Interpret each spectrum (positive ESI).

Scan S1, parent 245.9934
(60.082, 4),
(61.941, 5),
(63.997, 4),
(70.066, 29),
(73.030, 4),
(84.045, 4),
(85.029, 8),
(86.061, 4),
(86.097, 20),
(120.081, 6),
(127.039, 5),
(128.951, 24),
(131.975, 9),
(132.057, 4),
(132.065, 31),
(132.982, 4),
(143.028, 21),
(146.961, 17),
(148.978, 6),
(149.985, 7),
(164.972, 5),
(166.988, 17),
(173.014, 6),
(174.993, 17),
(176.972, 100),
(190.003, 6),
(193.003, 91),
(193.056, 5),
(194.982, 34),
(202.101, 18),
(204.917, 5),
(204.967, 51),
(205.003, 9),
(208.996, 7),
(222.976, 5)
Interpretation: Likely inorganic or metal-containing ion. A better scan would help confirm this. It comes off at 0.9 min.

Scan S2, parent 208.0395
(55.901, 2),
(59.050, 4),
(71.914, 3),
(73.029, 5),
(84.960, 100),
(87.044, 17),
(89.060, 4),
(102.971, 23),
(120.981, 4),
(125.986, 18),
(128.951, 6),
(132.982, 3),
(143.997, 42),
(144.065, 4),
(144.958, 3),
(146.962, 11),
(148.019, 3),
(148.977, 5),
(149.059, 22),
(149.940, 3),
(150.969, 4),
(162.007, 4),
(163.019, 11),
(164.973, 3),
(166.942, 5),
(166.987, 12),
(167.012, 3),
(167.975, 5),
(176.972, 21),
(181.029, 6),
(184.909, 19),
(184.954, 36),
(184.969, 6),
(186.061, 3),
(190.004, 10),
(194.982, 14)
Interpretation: Likely inorganic or metal-containing ion. It comes off at 0.9 min.

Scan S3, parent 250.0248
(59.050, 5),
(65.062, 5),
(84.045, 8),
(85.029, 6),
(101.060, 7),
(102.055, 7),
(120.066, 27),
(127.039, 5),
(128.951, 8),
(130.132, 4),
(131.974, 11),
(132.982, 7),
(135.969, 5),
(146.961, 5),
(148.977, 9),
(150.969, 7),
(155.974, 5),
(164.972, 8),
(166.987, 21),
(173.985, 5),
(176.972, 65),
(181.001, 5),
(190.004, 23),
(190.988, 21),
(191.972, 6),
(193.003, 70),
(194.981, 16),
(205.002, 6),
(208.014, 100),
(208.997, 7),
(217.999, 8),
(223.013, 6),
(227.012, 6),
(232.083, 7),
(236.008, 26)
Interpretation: Likely inorganic or metal-containing ion. It comes off at 1.0 min.

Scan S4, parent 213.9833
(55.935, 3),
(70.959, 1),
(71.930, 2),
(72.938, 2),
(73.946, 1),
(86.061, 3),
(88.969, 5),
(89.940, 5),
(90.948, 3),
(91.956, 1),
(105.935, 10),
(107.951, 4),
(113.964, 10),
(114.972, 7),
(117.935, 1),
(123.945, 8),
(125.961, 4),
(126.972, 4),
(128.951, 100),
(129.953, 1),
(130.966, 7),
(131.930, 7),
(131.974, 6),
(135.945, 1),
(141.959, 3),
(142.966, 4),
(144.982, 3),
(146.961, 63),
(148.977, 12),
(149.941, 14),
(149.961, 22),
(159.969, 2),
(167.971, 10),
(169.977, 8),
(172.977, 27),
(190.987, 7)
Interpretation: Likely inorganic or metal-containing ion. It comes off at 1.0 min.

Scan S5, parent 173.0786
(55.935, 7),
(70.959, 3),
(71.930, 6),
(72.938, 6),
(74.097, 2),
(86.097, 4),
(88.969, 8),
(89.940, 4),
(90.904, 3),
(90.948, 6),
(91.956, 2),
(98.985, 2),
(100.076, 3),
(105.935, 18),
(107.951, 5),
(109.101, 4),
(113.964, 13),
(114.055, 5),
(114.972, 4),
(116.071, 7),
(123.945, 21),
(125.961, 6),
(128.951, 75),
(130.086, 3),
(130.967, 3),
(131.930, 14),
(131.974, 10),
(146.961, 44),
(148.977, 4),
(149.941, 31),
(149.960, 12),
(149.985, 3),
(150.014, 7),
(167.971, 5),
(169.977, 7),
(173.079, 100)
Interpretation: Composition C6H14NaO4+; not identified further. This ion alone may not settle the call. Some main peaks are unassigned, so the spectrum may be mixed. It comes off at 1.0 min.

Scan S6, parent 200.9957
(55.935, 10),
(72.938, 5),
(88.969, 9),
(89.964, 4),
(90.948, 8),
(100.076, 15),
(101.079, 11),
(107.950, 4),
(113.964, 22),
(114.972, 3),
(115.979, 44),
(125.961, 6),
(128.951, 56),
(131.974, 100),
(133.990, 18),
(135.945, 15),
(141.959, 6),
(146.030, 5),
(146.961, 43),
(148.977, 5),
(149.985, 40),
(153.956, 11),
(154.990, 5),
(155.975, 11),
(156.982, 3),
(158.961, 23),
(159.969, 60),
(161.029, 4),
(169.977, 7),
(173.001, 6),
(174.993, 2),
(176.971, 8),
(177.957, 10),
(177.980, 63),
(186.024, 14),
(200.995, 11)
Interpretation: Likely inorganic or metal-containing ion. It comes off at 1.0 min.

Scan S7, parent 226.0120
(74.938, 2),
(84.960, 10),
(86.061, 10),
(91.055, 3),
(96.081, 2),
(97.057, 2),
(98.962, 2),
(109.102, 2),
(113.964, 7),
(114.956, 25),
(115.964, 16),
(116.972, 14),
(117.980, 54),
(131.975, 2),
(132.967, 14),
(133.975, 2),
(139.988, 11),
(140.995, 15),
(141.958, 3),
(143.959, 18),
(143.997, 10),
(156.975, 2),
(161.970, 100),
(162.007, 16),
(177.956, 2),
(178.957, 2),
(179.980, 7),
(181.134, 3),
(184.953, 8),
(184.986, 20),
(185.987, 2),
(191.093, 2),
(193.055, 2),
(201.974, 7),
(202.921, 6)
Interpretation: Likely inorganic or metal-containing ion. It comes off at 1.0 min.

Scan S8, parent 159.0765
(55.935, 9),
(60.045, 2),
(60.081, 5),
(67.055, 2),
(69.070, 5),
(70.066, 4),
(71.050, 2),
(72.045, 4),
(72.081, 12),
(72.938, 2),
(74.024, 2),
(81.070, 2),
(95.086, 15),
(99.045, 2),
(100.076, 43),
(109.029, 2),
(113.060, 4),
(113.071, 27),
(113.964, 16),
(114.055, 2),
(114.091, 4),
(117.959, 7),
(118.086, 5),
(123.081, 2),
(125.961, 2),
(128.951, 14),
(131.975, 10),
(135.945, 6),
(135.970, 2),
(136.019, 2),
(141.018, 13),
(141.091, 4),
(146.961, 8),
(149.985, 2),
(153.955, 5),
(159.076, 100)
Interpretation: Ion C6H11N2O3+, likely [M+H]+ of C6H10N2O3; structure open. It comes off at 1.0 min.

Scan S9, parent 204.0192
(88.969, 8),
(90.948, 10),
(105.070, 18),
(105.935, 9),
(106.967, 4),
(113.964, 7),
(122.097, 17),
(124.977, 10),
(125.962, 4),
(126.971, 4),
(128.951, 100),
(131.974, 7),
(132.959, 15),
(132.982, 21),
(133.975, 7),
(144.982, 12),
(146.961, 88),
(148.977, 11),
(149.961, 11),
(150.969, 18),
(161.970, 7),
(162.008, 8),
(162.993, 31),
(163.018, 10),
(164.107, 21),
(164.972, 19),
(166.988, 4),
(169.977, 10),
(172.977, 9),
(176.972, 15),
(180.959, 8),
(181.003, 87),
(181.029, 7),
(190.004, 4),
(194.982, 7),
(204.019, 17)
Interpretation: Likely inorganic or metal-containing ion. It comes off at 1.0 min.

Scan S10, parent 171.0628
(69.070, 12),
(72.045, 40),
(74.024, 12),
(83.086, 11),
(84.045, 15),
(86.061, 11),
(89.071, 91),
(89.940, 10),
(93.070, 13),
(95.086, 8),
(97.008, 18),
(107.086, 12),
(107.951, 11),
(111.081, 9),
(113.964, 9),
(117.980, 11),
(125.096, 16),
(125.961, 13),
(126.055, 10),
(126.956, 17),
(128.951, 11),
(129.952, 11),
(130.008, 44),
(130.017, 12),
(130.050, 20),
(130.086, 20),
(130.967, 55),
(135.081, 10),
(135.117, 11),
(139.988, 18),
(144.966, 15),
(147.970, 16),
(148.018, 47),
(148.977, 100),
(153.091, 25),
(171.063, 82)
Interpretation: Tentative composition C6H12NaO4+. The call may need more than this one scan. Some main peaks are unassigned, so the spectrum may be mixed. It comes off at 1.0 min.

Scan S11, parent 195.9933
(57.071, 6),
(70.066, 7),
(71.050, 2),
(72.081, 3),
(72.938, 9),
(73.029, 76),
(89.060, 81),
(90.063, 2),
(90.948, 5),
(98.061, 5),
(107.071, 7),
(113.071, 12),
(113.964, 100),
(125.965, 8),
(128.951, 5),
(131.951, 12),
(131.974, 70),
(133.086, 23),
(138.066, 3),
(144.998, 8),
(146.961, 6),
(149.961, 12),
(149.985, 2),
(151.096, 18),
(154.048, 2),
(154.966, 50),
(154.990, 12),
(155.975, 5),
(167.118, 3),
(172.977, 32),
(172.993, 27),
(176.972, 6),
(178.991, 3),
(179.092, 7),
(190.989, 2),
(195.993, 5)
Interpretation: Likely inorganic or metal-containing ion. It comes off at 1.0 min.

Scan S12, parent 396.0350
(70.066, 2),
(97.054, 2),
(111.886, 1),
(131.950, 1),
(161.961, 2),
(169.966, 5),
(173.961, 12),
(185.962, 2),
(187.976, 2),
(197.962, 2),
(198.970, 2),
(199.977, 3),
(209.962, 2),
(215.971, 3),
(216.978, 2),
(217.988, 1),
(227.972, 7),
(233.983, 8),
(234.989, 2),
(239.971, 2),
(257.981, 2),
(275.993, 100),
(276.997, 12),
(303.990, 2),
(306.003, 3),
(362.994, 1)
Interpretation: Likely inorganic or metal-containing ion. It comes off at 1.0 min.

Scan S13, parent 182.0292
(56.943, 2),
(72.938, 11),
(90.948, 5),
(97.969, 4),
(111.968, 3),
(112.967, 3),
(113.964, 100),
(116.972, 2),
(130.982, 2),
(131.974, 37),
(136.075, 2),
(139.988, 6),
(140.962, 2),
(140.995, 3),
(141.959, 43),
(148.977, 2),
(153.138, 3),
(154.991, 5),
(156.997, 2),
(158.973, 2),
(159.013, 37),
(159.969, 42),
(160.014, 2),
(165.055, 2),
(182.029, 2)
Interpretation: Likely inorganic or metal-containing ion. A better scan would help confirm this. It comes off at 1.0 min.

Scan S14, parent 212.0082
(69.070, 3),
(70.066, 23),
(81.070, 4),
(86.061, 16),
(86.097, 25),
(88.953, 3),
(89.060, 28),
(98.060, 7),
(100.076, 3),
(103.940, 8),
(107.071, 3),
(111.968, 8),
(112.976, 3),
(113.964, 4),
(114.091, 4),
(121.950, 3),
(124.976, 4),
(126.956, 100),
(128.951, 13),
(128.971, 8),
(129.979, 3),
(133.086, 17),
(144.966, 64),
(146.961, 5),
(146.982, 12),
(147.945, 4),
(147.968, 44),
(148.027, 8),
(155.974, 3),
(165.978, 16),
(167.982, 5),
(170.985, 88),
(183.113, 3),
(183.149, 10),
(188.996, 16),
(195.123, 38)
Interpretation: No annotation. It comes off at 1.0 min.

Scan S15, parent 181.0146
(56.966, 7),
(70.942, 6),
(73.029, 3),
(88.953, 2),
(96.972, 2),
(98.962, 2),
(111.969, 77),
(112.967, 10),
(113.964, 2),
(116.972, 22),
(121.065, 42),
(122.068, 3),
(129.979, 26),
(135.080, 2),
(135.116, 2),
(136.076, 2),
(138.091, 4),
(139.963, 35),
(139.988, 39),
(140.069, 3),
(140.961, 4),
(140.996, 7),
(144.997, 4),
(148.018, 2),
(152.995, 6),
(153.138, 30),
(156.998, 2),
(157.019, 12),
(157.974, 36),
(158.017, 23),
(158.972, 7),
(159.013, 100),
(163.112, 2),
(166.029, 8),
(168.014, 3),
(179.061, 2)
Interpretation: Likely inorganic or metal-containing ion. It comes off at 1.0 min.

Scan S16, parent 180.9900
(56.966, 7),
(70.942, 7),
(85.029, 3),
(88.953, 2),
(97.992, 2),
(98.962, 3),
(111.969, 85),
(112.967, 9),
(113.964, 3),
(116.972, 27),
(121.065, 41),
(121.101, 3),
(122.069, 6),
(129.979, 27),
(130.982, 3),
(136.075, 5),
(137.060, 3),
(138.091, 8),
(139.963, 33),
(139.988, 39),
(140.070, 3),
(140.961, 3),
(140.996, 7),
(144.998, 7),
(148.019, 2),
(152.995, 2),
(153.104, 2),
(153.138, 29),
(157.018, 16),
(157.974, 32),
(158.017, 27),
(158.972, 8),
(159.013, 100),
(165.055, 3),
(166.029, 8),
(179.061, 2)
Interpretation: Likely inorganic or metal-containing ion. A better scan would help confirm this. It comes off at 1.0 min.

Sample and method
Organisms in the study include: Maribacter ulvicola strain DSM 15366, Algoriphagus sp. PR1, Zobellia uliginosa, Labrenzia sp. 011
Sample metadata: extract: SPE with methanol steps (20, 50, 100%); medium: marine broth
Data set: SPE extracts of four marine bacteria cultured in marine broth
